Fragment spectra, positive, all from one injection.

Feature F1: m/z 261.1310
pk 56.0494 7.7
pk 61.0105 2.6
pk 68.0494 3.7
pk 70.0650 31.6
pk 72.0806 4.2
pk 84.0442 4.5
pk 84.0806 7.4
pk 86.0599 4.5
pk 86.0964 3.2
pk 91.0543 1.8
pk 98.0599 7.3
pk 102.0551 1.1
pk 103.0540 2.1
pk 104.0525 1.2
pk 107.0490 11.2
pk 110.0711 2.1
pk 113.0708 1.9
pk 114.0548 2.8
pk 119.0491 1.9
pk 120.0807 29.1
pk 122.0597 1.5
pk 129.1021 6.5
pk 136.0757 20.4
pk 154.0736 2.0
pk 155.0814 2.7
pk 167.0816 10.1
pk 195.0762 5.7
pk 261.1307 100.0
Small ions: 167.0816 C8H11N2O2+, 155.0814 C7H11N2O2+, 136.0757 C8H10NO+, 129.1021 C6H13N2O+, 120.0807 C8H10N+, 114.0548 C5H8NO2+, 113.0708 C5H9N2O+, 110.0711 C5H8N3+, 107.0490 C7H7O+, 103.0540 C8H7+, 98.0599 C5H8NO+, 91.0543 C7H7+, 86.0964 C5H12N+, 86.0599 C4H8NO+, 84.0806 C5H10N+, 84.0442 C4H6NO+, 72.0806 C4H10N+, 70.0650 C4H8N+, 68.0494 C4H6N+, 56.0494 C3H6N+. Formula candidates: C8H17N6O4+, score 0.18. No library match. Retention 2.3 min.

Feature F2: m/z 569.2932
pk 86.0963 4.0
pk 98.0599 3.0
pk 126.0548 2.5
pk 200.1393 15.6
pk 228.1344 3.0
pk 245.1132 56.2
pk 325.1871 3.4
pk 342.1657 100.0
Ion formula probably C25H41N6O9+. Retention 2.3 min.
Fragment ions: 342.1657 = C15H24N3O6+; 245.1132 = C10H17N2O5+; 200.1393 = C9H18N3O2+

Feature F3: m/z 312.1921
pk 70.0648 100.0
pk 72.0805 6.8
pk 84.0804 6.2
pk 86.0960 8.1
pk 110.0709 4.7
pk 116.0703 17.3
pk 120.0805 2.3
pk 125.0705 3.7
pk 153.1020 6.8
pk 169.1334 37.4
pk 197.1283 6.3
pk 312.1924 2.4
[M+H]+ of C15H25N3O4; a weak lead is Pro-Val-Pro, CC(C)C(NC(=O)C1CCCN1)C(=O)N1CCCC1C(=O)O or something close to it. Likely class: Carboxylic acids and derivatives. Retention 2.4 min.
Structure candidates for C15H25N3O4 [M+H]+, most likely first: Pro-Val-Pro, CC(C)C(NC(=O)C1CCCN1)C(=O)N1CCCC1C(=O)O 25%; Val-pro-pro, CC(C)C(N)C(=O)N1CCCC1C(=O)N1CCCC1C(=O)O 6%; not listed 69%
Fragment ions: 312.1924 = C15H26N3O4+ (precursor); 197.1283 = C10H17N2O2+ (loss of C5H9NO2); 169.1334 = C9H17N2O+ (loss of C6H9NO3); 153.1020 = C8H13N2O+ (loss of C7H13NO3); 116.0703 = C5H10NO2+ (loss of C10H16N2O2); 110.0709 = C5H8N3+; 86.0960 = C5H12N+; 84.0804 = C5H10N+; 72.0805 = C4H10N+; 70.0648 = C4H8N+

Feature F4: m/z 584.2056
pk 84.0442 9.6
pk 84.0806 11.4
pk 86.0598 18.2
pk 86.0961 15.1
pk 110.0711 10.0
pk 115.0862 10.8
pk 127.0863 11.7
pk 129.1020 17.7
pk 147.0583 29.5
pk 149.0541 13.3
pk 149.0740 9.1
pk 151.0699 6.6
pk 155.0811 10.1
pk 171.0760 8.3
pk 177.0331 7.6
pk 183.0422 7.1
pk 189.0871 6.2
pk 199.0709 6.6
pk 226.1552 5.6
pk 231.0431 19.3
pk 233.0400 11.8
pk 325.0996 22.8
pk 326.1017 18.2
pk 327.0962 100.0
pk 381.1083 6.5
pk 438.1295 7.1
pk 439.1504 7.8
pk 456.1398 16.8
Likely formula C21H37N5O10S2 ([M+H]+, ion C21H38N5O10S2+). This scan alone may not settle the call. Retention 2.4 min.
Structure candidates for C21H37N5O10S2 [M+H]+, most likely first: CC(C)(CO)C(O)C(=O)NCCC(=O)NCCSSCC(NC(=O)CCC(N)C(=O)O)C(=O)NCC(=O)O (in silico) 16%; not listed 84%
Fragment ions: 456.1398 = C14H26N5O10S+ (loss of C7H12S); 438.1295 = C14H24N5O9S+ (loss of C7H14OS); 381.1083 = C12H21N4O8S+; 327.0962 = C9H19N4O7S+; 233.0400 = C7H9N2O7+; 226.1552 = C11H20N3O2+; 199.0709 = C8H11N2O4+; 189.0871 = C7H13N2O4+; 171.0760 = C7H11N2O3+; 155.0811 = C7H11N2O2+; 149.0740 = C5H13N2OS+; 147.0583 = C5H11N2OS+; 129.1020 = C6H13N2O+; 127.0863 = C6H11N2O+; 115.0862 = C5H11N2O+; 110.0711 = C5H8N3+; 86.0961 = C5H12N+; 86.0598 = C4H8NO+; 84.0806 = C5H10N+; 84.0442 = C4H6NO+

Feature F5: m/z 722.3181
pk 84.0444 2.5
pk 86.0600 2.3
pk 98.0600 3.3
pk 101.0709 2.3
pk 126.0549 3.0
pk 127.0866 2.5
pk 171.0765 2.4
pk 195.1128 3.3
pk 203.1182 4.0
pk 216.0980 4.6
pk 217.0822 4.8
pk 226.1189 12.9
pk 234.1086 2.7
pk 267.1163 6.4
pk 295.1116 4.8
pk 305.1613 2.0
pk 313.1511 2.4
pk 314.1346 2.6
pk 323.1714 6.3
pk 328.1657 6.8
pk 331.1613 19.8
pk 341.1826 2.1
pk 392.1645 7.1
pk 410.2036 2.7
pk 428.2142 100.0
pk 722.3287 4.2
Ion formula probably C32H48N7O10S+. Retention 2.4 min.
Structure candidates for C32H47N7O10S [M+H]+, most likely first: CS(=O)CCC(N)C(=O)NC(Cc1ccccc1)C(=O)N1CCCC1C(=O)N1CCCC1C(=O)NC(CCC(N)=O)C(=O)NC(CO)C(=O)O (in silico) 10%; not listed 90%
Fragment ions: 428.2142 = C18H30N5O7+; 226.1189 = C10H16N3O3+; 216.0980 = C8H14N3O4+; 203.1182 = C12H15N2O+

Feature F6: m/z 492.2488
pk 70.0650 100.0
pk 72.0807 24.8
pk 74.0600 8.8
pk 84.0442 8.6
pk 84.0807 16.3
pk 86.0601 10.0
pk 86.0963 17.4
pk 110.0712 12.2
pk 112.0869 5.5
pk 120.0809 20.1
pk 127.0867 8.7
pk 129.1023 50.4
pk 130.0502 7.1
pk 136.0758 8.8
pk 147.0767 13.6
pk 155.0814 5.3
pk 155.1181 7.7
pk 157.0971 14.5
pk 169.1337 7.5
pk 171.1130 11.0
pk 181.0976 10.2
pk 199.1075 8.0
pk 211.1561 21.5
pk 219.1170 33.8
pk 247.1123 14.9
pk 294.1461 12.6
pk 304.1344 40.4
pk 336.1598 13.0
Small ions: 171.1130 C8H15N2O2+, 169.1337 C9H17N2O+, 157.0971 C7H13N2O2+, 155.1181 C8H15N2O+, 155.0814 C7H11N2O2+, 147.0767 C5H11N2O3+, 136.0758 C8H10NO+, 130.0502 C5H8NO3+, 129.1023 C6H13N2O+, 127.0867 C6H11N2O+, 120.0809 C8H10N+, 112.0869 C5H10N3+, 110.0712 C5H8N3+, 86.0963 C5H12N+, 86.0601 C4H8NO+, 84.0807 C5H10N+, 84.0442 C4H6NO+, 74.0600 C3H8NO+, 72.0807 C4H10N+, 70.0650 C4H8N+. No formula scored well. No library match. Retention 2.5 min.

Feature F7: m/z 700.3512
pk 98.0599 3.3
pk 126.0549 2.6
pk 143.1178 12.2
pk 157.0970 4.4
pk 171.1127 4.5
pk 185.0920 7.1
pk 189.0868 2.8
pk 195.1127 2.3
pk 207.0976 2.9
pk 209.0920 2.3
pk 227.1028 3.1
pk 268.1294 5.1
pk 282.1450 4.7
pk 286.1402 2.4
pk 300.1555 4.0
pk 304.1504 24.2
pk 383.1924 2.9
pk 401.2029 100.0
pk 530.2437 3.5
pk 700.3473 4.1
Likely formula C15H23N3O6 ([2M+NH4]+, ion C30H50N7O12+). Another ion of the same compound would help confirm this. Retention 2.5 min.
Fragment ions: 700.3473 = C30H50N7O12+ (precursor); 185.0920 = C8H13N2O3+; 171.1127 = C8H15N2O2+; 157.0970 = C7H13N2O2+; 143.1178 = C7H15N2O+

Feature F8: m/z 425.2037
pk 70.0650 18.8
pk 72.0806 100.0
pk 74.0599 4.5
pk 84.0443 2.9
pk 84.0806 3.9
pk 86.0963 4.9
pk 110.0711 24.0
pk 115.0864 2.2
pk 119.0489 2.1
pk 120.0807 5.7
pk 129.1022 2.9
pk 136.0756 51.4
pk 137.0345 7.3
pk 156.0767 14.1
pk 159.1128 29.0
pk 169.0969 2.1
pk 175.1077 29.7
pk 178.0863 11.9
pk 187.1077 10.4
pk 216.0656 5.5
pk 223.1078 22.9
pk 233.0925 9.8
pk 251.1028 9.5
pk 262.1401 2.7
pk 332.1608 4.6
Ion formula probably C19H29N4O7+. Another ion of the same compound would help confirm this. Retention 2.4 min.
Fragment ions: 332.1608 = C17H22N3O4+ (loss of C2H7NO3); 251.1028 = C12H15N2O4+ (loss of C7H14N2O3); 233.0925 = C12H13N2O3+ (loss of C7H16N2O4); 223.1078 = C11H15N2O3+; 216.0656 = C12H10NO3+; 187.1077 = C8H15N2O3+; 178.0863 = C10H12NO2+; 175.1077 = C7H15N2O3+; 159.1128 = C7H15N2O2+; 156.0767 = C6H10N3O2+; 137.0345 = C6H5N2O2+; 136.0756 = C8H10NO+; 120.0807 = C8H10N+; 110.0711 = C5H8N3+; 86.0963 = C5H12N+; 74.0599 = C3H8NO+; 72.0806 = C4H10N+; 70.0650 = C4H8N+

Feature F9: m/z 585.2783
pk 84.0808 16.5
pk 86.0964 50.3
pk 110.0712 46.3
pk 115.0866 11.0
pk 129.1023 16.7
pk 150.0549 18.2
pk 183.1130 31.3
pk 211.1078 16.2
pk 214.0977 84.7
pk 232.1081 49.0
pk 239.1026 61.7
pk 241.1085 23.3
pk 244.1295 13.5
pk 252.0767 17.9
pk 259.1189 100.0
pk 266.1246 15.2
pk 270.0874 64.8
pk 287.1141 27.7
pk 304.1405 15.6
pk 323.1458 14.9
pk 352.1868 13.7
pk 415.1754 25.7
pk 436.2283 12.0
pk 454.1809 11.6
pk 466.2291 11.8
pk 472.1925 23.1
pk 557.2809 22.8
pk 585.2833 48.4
Neutral losses: CO to 557.2809. Small ions: 129.1023 C6H13N2O+, 115.0866 C5H11N2O+, 110.0712 C5H8N3+, 86.0964 C5H12N+, 84.0808 C5H10N+. Formula candidates: C26H41N4O11+, score 0.28. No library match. Retention 2.5 min.

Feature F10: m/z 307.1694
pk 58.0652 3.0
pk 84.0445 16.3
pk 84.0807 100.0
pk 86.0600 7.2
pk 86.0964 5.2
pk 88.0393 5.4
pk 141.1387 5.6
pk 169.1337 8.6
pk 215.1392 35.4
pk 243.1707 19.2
Formula candidates: C13H27N2O4S+, score 0.73. The first would be C13H26N2O4S as [M+H]+. Assuming C13H27N2O4S+: fragment formulas: 243.1707 C12H23N2O3+, 215.1392 C10H19N2O3+, 169.1337 C9H17N2O+, 141.1387 C8H17N2+, 88.0393 C3H6NO2+, 86.0964 C5H12N+, 86.0600 C4H8NO+, 84.0807 C5H10N+, 84.0445 C4H6NO+. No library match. Retention 2.5 min.

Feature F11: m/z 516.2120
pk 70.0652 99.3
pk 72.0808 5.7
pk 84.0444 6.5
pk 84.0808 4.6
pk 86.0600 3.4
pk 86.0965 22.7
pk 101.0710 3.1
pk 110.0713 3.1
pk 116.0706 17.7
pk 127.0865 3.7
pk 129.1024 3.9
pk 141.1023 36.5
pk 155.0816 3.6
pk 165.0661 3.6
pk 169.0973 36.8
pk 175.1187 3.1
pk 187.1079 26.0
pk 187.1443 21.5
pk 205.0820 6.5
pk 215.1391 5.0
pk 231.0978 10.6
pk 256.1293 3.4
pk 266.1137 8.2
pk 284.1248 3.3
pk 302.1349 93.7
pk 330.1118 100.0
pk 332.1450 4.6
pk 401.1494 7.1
Small ions: 169.0973 C8H13N2O2+, 141.1023 C7H13N2O+, 116.0706 C5H10NO2+, 86.0965 C5H12N+, 84.0444 C4H6NO+, 72.0808 C4H10N+, 70.0652 C4H8N+. No formula scored well. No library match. Retention 2.4 min.

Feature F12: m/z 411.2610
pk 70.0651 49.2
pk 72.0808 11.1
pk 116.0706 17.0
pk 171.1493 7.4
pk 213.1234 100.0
Likely CC(C)C(N)C(=O)NC(C(=O)N1CCCC1C(=O)N1CCCC1C(=O)O)C(C)C or a close isomer (C20H34N4O5, [M+H]+). Likely class: Polypeptides. Retention 2.5 min.
Structure candidates for C20H34N4O5 [M+H]+, most likely first: CC(C)C(N)C(=O)NC(C(=O)N1CCCC1C(=O)N1CCCC1C(=O)O)C(C)C 76%; not listed 24%
Fragment ions: 213.1234 = C10H17N2O3+ (loss of C10H18N2O2); 171.1493 = C9H19N2O+; 116.0706 = C5H10NO2+; 72.0808 = C4H10N+; 70.0651 = C4H8N+

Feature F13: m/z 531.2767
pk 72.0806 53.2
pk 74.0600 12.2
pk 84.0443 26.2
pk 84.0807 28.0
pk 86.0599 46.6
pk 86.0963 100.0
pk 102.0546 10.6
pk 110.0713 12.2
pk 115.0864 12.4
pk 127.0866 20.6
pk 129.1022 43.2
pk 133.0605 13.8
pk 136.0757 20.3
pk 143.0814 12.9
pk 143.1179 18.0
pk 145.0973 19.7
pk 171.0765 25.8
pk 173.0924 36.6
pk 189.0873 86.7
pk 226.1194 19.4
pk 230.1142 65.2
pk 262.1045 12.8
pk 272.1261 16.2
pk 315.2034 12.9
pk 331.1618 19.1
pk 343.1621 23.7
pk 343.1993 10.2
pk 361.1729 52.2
Likely formula C22H38N6O9 ([M+H]+, ion C22H39N6O9+). Likely class: Carboxylic acids and derivatives. This scan alone may not settle the call. Retention 2.4 min.
Fragment ions: 343.1993 = C17H29NO6+•; 343.1621 = C14H23N4O6+ (loss of C8H16N2O3); 331.1618 = C13H23N4O6+; 315.2034 = C14H27N4O4+; 230.1142 = C9H16N3O4+; 226.1194 = C10H16N3O3+; 173.0924 = C7H13N2O3+; 171.0765 = C7H11N2O3+; 145.0973 = C6H13N2O2+; 143.1179 = C7H15N2O+; 143.0814 = C6H11N2O2+; 136.0757 = C8H10NO+; 133.0605 = C4H9N2O3+; 129.1022 = C6H13N2O+; 127.0866 = C6H11N2O+; 115.0864 = C5H11N2O+; 110.0713 = C5H8N3+; 102.0546 = C4H8NO2+; 86.0963 = C5H12N+; 86.0599 = C4H8NO+; 84.0807 = C5H10N+; 84.0443 = C4H6NO+; 74.0600 = C3H8NO+; 72.0806 = C4H10N+

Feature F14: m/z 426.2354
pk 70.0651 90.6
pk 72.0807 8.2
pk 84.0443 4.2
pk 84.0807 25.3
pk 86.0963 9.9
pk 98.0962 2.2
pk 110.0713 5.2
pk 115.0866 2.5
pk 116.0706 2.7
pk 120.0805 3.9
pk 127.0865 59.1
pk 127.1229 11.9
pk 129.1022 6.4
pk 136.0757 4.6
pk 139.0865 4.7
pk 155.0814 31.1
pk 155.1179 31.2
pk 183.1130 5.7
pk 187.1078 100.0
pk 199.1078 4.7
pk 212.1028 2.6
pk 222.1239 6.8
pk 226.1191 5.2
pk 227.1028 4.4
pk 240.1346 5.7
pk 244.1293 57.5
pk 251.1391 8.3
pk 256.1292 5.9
Likely formula C19H31N5O6 ([M+H]+, ion C19H32N5O6+). Likely class: Polypeptides. Retention 2.5 min.
Fragment ions: 256.1292 = C11H18N3O4+ (loss of C8H14N2O2); 251.1391 = C13H19N2O3+ (loss of C6H13N3O3); 244.1293 = C10H18N3O4+ (loss of C9H14N2O2); 240.1346 = C11H18N3O3+ (loss of C8H14N2O3); 227.1028 = C10H15N2O4+ (loss of C9H17N3O2); 226.1191 = C10H16N3O3+; 222.1239 = C11H16N3O2+; 199.1078 = C9H15N2O3+; 187.1078 = C8H15N2O3+; 183.1130 = C9H15N2O2+; 155.1179 = C8H15N2O+; 155.0814 = C7H11N2O2+; 139.0865 = C7H11N2O+; 136.0757 = C8H10NO+; 129.1022 = C6H13N2O+; 127.1229 = C7H15N2+; 127.0865 = C6H11N2O+; 110.0713 = C5H8N3+; 86.0963 = C5H12N+; 84.0807 = C5H10N+; 84.0443 = C4H6NO+; 72.0807 = C4H10N+; 70.0651 = C4H8N+

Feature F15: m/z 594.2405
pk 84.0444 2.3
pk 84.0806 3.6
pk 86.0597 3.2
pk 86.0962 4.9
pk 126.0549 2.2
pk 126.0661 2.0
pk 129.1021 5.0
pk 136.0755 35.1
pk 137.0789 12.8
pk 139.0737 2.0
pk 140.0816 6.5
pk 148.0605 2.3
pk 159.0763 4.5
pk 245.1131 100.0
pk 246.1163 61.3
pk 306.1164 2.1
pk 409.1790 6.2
Small ions: 140.0816 C6H10N3O+, 136.0755 C8H10NO+, 129.1021 C6H13N2O+. No formula scored well. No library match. Retention 2.4 min.

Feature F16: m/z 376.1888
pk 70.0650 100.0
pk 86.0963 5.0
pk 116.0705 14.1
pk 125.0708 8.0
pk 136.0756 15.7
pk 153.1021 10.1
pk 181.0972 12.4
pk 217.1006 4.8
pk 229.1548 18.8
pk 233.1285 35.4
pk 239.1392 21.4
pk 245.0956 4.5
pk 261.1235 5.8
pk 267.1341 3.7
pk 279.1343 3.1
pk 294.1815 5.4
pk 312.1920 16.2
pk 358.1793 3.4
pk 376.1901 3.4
Likely formula C16H29N3O5S ([M+H]+, ion C16H30N3O5S+). Retention 2.4 min.
Fragment ions: 376.1901 = C16H30N3O5S+ (precursor); 312.1920 = C15H26N3O4+ (loss of CH4OS); 294.1815 = C15H24N3O3+ (loss of CH6O2S); 261.1235 = C14H17N2O3+ (loss of C2H13NO2S); 245.0956 = C10H17N2O3S+ (loss of C6H13NO2); 239.1392 = C12H19N2O3+ (loss of C4H11NO2S); 233.1285 = C13H17N2O2+ (loss of C3H13NO3S); 229.1548 = C11H21N2O3+ (loss of C5H9NO2S); 217.1006 = C9H17N2O2S+ (loss of C7H13NO3); 181.0972 = C9H13N2O2+ (loss of C7H17NO3S); 153.1021 = C8H13N2O+; 136.0756 = C8H10NO+; 125.0708 = C6H9N2O+; 116.0705 = C5H10NO2+; 86.0963 = C5H12N+; 70.0650 = C4H8N+

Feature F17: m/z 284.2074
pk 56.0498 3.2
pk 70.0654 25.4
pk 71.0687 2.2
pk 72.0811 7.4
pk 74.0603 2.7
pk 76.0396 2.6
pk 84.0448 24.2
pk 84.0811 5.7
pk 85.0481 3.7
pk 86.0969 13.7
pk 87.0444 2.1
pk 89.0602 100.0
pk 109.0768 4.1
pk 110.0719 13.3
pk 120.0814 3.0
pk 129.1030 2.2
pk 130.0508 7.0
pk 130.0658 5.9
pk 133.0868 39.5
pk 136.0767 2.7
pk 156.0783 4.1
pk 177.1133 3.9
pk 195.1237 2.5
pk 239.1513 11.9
Ion formula probably C12H30NO6+. Retention 2.3 min.
Fragment ions: 89.0602 = C4H9O2+ (loss of C8H21NO4)

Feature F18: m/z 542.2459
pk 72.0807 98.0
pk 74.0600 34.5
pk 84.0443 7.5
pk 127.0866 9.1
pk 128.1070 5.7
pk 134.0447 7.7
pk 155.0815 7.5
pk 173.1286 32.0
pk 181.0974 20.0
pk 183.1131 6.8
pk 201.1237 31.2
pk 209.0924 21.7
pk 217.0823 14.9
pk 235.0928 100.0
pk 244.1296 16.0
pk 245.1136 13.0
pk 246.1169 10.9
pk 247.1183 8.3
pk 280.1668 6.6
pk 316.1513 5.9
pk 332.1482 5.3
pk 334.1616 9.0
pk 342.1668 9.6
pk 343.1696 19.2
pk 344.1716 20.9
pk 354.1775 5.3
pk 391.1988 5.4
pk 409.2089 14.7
Likely formula C23H35N5O10 ([M+H]+, ion C23H36N5O10+). This scan alone may not settle the call. Retention 2.5 min.
Fragment ions: 409.2089 = C19H29N4O6+ (loss of C4H7NO4); 354.1775 = C15H24N5O5+ (loss of C8H12O5); 342.1668 = C15H24N3O6+; 334.1616 = C13H24N3O7+; 332.1482 = C18H22NO5+; 245.1136 = C10H17N2O5+; 244.1296 = C10H18N3O4+; 235.0928 = C8H15N2O6+; 217.0823 = C8H13N2O5+; 209.0924 = C10H13N2O3+; 201.1237 = C9H17N2O3+; 183.1131 = C9H15N2O2+; 181.0974 = C9H13N2O2+; 173.1286 = C8H17N2O2+; 155.0815 = C7H11N2O2+; 134.0447 = C4H8NO4+; 128.1070 = C7H14NO+; 127.0866 = C6H11N2O+; 84.0443 = C4H6NO+; 74.0600 = C3H8NO+; 72.0807 = C4H10N+

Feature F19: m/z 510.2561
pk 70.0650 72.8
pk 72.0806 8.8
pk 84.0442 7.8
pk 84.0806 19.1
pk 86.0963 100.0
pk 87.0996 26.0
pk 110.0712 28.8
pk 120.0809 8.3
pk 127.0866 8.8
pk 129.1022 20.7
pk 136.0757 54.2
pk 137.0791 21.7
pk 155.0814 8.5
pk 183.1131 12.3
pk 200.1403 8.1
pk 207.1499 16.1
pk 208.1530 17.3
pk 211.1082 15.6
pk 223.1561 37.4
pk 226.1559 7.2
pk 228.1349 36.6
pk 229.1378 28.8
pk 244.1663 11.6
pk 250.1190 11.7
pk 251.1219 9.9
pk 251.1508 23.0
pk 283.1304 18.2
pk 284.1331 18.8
Small ions: 155.0814 C7H11N2O2+, 136.0757 C8H10NO+, 129.1022 C6H13N2O+, 127.0866 C6H11N2O+, 120.0809 C8H10N+, 110.0712 C5H8N3+, 86.0963 C5H12N+, 84.0806 C5H10N+, 84.0442 C4H6NO+, 72.0806 C4H10N+, 70.0650 C4H8N+. No formula scored well. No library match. Retention 2.5 min.

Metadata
Source: Burkholderia
MS platform: Orbitrap ID-X
Sample: medium: M20; extract: XAD resin; method: Orbitrap ID-X LC-MS/MS
Title: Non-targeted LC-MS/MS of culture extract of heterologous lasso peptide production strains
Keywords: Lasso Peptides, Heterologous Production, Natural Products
